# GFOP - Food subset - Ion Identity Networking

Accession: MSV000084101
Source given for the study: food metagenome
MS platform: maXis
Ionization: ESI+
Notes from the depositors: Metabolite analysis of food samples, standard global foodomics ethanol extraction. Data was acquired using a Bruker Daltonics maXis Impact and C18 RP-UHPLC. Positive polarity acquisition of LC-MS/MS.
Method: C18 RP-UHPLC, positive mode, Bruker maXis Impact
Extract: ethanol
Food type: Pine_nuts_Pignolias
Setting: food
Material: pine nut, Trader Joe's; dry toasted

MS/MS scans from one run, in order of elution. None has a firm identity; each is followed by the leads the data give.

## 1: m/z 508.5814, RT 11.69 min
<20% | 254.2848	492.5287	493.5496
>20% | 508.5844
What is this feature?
Best ion formula, uncertain: C35H74N+. A better scan would help confirm this.

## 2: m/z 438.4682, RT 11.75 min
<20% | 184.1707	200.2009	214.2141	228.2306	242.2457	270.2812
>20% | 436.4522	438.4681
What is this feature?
Best ion formula, uncertain: C29H60NO+.

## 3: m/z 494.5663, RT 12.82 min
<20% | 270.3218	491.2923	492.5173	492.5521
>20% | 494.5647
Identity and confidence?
Best ion formula, uncertain: C34H72N+.
